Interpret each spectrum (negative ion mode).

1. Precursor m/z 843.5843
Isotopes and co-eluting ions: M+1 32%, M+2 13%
112.9846: 100.0 = C2H2NaO4-, 279.2337: 3.2, 301.2077: 2.8, 329.2498: 4.4, 330.2523: 2.1, 715.5743: 22.0
775.5480: 5.6, 783.5714: 6.8
-> Ion formula probably C43H85N2NaO10P-. This ion alone may not settle the call. Eluted at 9.6 min. Collision energy 25.

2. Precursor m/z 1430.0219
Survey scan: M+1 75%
140.0110: 3.0, 143.8398: 2.9, 168.0291: 2.9, 255.2333: 31.9 = C16H31O2-, 279.2328: 100.0 = C18H31O2-, 296.2493: 3.0
301.2350: 7.5, 349.0305: 3.1, 452.2794: 4.5 = C28H38NO4-, 497.9876: 3.2, 641.5663: 3.4, 714.5102: 66.4
838.8743: 3.4
-> A weak lead: PE 34:2, C39H74NO8P, [2M-H]-. This ion alone may not settle the call. Eluted at 9.2 min. Collision energy 25.

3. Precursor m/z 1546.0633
86.9312: 7.9, 98.9051: 8.3, 102.8945: 8.1, 132.3994: 8.2, 229.3829: 9.7, 279.2330: 30.1 = C18H31O2-
283.2429: 31.9, 284.2452: 10.0, 292.1515: 8.9, 327.2322: 100.0 = C22H31O2-, 328.2359: 39.5, 362.1547: 8.7 = C26H20NO-
462.2980: 25.0 = C23H45NO6P-, 463.3022: 12.7 = C22H43N2O8-, 741.5216: 11.0, 772.5308: 64.6, 773.5304: 67.8, 1082.6110: 8.5
-> Probably PE O-40:8, C45H76NO7P, as [2M-H]-. This ion alone may not settle the call. Eluted at 9.3 min. Collision energy 25.

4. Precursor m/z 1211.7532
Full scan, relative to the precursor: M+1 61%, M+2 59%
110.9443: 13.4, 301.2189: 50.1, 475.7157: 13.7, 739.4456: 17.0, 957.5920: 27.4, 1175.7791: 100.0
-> Ion formula C73H108ClO12-; adduct and structure open. This ion alone may not settle the call. Eluted at 9.0 min. Collision energy 25.

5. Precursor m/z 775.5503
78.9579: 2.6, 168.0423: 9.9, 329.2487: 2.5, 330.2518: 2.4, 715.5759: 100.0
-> Ion formula C45H77NO7P-; adduct and structure open. What was isolated is the M+1 isotope of that ion. The spectrum may be mixed. Eluted at 9.6 min. Collision energy 25.

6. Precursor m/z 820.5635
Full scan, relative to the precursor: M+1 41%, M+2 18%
168.0419: 3.0, 224.0687: 2.3, 279.2329: 100.0 = C18H31O2-, 281.2509: 2.2, 283.2643: 45.1 = C18H35O2-, 285.2605: 2.3
301.2313: 2.8, 303.2337: 3.1, 329.2482: 25.4 = C22H33O2-, 508.3401: 7.7, 770.5712: 67.1
-> A weak lead: PC 36:2, C44H84NO8P, [M+Cl]-. Eluted at 10.0 min. Collision energy 25.

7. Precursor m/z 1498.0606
110.9364: 6.7, 167.8360: 4.9, 244.2676: 5.1, 285.2589: 7.0 = C21H33-, 301.2107: 14.5, 303.2330: 54.4 = C20H31O2-
305.2507: 7.4, 329.2484: 96.6, 436.2824: 11.9 = C21H43NO6P-, 462.2965: 5.0, 515.3009: 4.8, 748.5291: 100.0
764.5237: 13.1, 1244.3054: 5.9, 1453.7374: 6.4
-> Ion formula probably C86H151N2O14P2-. This ion alone may not settle the call. Eluted at 9.6 min. Collision energy 25.

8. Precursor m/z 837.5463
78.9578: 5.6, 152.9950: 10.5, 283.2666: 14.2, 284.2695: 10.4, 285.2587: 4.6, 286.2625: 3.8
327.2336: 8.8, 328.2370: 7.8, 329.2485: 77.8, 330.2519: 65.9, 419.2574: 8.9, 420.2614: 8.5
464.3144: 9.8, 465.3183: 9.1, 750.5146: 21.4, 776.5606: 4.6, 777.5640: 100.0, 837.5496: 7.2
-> Ion formula probably C46H79NO10P-. What was isolated is the M+1 isotope of that ion. The spectrum may be mixed. Eluted at 9.1 min. Collision energy 25.

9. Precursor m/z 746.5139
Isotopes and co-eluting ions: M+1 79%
78.9575: 2.1, 168.0418: 3.9, 224.0692: 2.5, 255.2329: 49.9 = C16H31O2-, 256.2362: 49.9, 257.2386: 17.0
281.2486: 82.2 = C18H33O2-, 282.2521: 100.0, 283.2548: 43.0, 327.2330: 32.3 = C22H31O2-, 418.2749: 3.4, 436.2832: 11.6 = C21H43NO6P-
481.3147: 4.5, 482.3157: 3.6
-> Ion formula probably C43H73NO7P-. Eluted at 9.7 min. Collision energy 25.

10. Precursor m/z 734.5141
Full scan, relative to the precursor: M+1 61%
132.0105: 18.1, 147.1931: 14.2, 255.2318: 20.8 = C16H31O2-, 303.2339: 19.9, 315.2331: 70.3 = C21H31O2-, 329.2490: 100.0 = C22H33O2-
340.2275: 15.1 = C22H30NO2-, 342.8297: 16.4, 356.7919: 18.0, 520.8517: 18.1, 607.2213: 17.6, 734.5125: 78.1 = C42H73NO7P- precursor
-> Ion formula probably C42H73NO7P-. This ion alone may not settle the call. Eluted at 9.4 min. Collision energy 25.

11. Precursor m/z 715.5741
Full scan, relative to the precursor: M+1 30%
78.9579: 6.0, 168.0424: 20.5 = C4H11NO4P-, 178.8882: 1.2, 255.2325: 0.5, 279.2324: 1.1 = C18H31O2-, 280.2361: 0.9
715.5762: 100.0 = C40H80N2O6P- precursor
-> Ion formula probably C40H80N2O6P-. This ion alone may not settle the call. Eluted at 9.6 min. Collision energy 25.

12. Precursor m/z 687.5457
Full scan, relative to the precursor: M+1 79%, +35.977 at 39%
78.9580: 4.5, 101.0196: 1.3, 140.0110: 20.1 = C2H7NO4P-, 206.0908: 1.4, 281.2495: 1.6, 301.2297: 3.8
432.8889: 1.7, 687.5454: 100.0 = C38H76N2O6P- precursor
-> Probably PE-Cer 36:1;O2, C38H77N2O6P, as [M-H]-. Eluted at 9.9 min. Collision energy 25.

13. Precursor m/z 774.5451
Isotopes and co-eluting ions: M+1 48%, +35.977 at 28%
285.2589: 6.2 = C21H33-, 327.2335: 3.1, 329.2485: 100.0 = C22H33O2-, 331.2637: 3.1, 444.2886: 5.5 = C23H43NO5P-, 462.2993: 14.8 = C23H45NO6P-
774.5445: 35.7 = C45H77NO7P- precursor
-> A weak lead: PE O-40:7, C45H78NO7P, [M-H]-. Eluted at 9.6 min. Collision energy 25.

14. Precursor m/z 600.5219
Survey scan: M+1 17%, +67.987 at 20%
84.0445: 5.3 = C4H6NO-, 111.9960: 3.5, 143.9731: 3.5, 198.8624: 3.2, 239.2372: 3.9, 280.7049: 3.5
301.2192: 13.3, 310.2756: 5.2 = C19H36NO2-, 328.2871: 5.9, 342.3015: 100.0 = C20H40NO3-, 425.9593: 3.5, 554.5176: 23.2
-> Ion formula C35H70NO6-; adduct and structure open. Class: Sphingolipids. This scan alone may not settle the call. Eluted at 9.1 min. Collision energy 25.

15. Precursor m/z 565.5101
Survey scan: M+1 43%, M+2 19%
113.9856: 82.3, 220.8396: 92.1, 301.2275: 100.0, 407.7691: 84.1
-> Reads as inorganic or metal-containing ion. Eluted at 9.2 min. Collision energy 25.

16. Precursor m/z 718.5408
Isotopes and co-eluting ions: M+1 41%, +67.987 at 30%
255.2326: 100.0 = C16H31O2-, 480.3095: 4.0, 718.5392: 18.1 = C39H77NO8P- precursor
-> Probably PE 34:0, C39H78NO8P, as [M-H]-. Eluted at 9.6 min. Collision energy 25.

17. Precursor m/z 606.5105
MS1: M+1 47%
78.9144: 9.1, 80.0568: 9.9, 175.1791: 10.2, 229.8563: 9.3, 237.2235: 10.9, 240.1563: 10.0
301.2033: 30.3, 301.2453: 29.7, 304.2650: 17.0 = C20H34NO-, 560.5055: 100.0 = C36H66NO3- (loss of CH2O2)
-> Ion formula probably C37H68NO5-. This scan alone may not settle the call. Eluted at 9.1 min. Collision energy 25.

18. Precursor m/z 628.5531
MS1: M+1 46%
127.9482: 5.6, 152.1641: 7.2, 168.0488: 5.8, 263.2978: 6.0, 301.2077: 11.9, 301.2443: 12.2
324.2884: 5.6, 342.3008: 11.7 = C20H40NO3-, 356.3168: 100.0 = C21H42NO3-, 582.5529: 9.0, 600.4105: 6.5
-> Ion formula probably C37H74NO6-. Class: Sphingolipids. Eluted at 10.0 min. Collision energy 25.

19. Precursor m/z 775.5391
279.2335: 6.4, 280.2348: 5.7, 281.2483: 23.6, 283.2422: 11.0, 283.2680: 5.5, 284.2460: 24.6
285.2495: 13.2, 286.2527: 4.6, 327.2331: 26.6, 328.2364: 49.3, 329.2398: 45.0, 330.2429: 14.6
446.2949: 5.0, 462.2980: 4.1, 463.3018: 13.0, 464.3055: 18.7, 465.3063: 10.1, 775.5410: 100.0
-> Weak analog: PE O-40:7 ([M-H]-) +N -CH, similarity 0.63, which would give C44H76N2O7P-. Eluted at 9.2 min. Collision energy 25.

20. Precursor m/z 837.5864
78.9578: 11.4, 93.0601: 8.5, 152.9951: 28.0 = C3H6O5P-, 241.0112: 28.8 = C6H10O8P-, 255.2328: 28.2 = C16H31O2-, 283.2644: 63.1 = C18H35O2-
284.2682: 16.9, 285.2588: 18.2 = C21H33-, 286.2622: 13.8, 329.2486: 88.6 = C22H33O2-, 330.2522: 80.3, 419.2573: 40.9 = C21H40O6P-
420.2592: 16.1, 464.3147: 13.4, 465.3176: 15.1, 581.3088: 21.4 = C27H50O11P-, 750.5148: 36.0, 777.5640: 100.0 = C42H82O10P- (loss of C2H4O2)
-> Ion formula probably C44H86O12P-. Class: Glycerophospholipids. The spectrum may be mixed. Eluted at 9.6 min. Collision energy 25.

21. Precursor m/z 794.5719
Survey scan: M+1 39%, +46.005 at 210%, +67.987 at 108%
168.0422: 4.7 = C4H11NO4P-, 182.9097: 2.8, 194.7892: 3.6, 255.2327: 100.0 = C16H31O2-, 281.2501: 14.9, 301.2090: 9.7
303.2313: 7.9, 305.2473: 27.9, 329.2482: 33.0 = C22H33O2-, 331.2641: 87.8 = C22H35O2-, 401.6936: 3.4, 403.2637: 4.6 = C28H35O2-
480.3118: 5.5, 622.3425: 3.4, 719.1189: 3.3, 734.5713: 23.5, 794.5711: 57.0 = C45H81NO8P- precursor
-> C45H81NO8P-; most likely C45H82NO8P as [M-H]-. No structure assigned. Class: Glycerophospholipids. Eluted at 9.4 min. Collision energy 25.
Structure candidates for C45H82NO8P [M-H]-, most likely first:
- PE-NMe2(22:4(7Z,10Z,13Z,16Z)/16:0), CCCCCC=CCC=CCC=CCC=CCCCCCC(=O)OCC(COP(=O)(O)OCCN(C)C)OC(=O)CCCCCCCCCCCCCCC (0.14)
- PE-NMe2(16:0/22:4(7Z,10Z,13Z,16Z)), CCCCCC=CCC=CCC=CCC=CCCCCCC(=O)OC(COC(=O)CCCCCCCCCCCCCCC)COP(=O)(O)OCCN(C)C (0.14)
- PE-NMe2(18:1(11Z)/20:3(8Z,11Z,14Z)), CCCCCC=CCC=CCC=CCCCCCCC(=O)OC(COC(=O)CCCCCCCCCC=CCCCCCC)COP(=O)(O)OCCN(C)C (0.04)
- PE-NMe2(20:3(8Z,11Z,14Z)/18:1(9Z)), CCCCCC=CCC=CCC=CCCCCCCC(=O)OCC(COP(=O)(O)OCCN(C)C)OC(=O)CCCCCCCC=CCCCCCCCC (0.04)
- none of these (0.64)

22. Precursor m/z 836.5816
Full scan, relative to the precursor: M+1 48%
78.9579: 3.3, 152.9951: 5.7 = C3H6O5P-, 283.2652: 10.7, 284.2686: 2.1, 285.2588: 5.6 = C21H33-, 303.2329: 22.6 = C20H31O2-
327.2329: 2.6, 329.2485: 100.0 = C22H33O2-, 419.2571: 7.1 = C21H40O6P-, 437.2658: 3.1, 446.3044: 4.3 = C23H45NO5P-, 464.3143: 13.4 = C23H47NO6P-
490.3275: 3.7, 749.5113: 11.5 = C43H74O8P- (loss of C4H9NO), 776.5605: 74.3 = C45H79NO7P- (loss of C2H4O2)
-> A weak lead: PC O-38:6, C46H82NO7P, [M+HCOO]-. Eluted at 9.2 min. Collision energy 25.

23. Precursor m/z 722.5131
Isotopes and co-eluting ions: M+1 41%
279.2328: 100.0 = C18H31O2-, 301.2198: 2.6, 442.2723: 3.6, 460.2840: 8.4 = C23H43NO6P-, 722.5134: 23.7 = C41H73NO7P- precursor
-> C41H73NO7P-; most likely C41H74NO7P as [M-H]-. No structure assigned. Class: Glycerophospholipids. Eluted at 8.9 min. Collision energy 25.

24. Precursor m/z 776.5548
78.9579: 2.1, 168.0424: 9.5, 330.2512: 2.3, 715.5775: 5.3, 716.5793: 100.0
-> Ion formula probably C42H80O10P-. What was isolated is the M+1 isotope of that ion. The spectrum may be mixed. Eluted at 9.7 min. Collision energy 25.

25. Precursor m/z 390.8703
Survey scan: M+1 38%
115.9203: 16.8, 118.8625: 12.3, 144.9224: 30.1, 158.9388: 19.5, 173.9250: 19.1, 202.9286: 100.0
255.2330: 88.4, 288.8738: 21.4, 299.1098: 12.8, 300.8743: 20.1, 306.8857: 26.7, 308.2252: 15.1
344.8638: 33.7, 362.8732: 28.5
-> Reads as inorganic or metal-containing ion. Eluted at 9.1 min. Collision energy 25.

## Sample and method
Organism: Mus musculus
Instrument: Thermo Q Exactive Plus Orbitrap
Material: liver
Treatment: 24 h fasting then N-acetylcysteine
Method: negative mode, reversed phase C18
Genotype: wild type
Time: 3 h NAC
Run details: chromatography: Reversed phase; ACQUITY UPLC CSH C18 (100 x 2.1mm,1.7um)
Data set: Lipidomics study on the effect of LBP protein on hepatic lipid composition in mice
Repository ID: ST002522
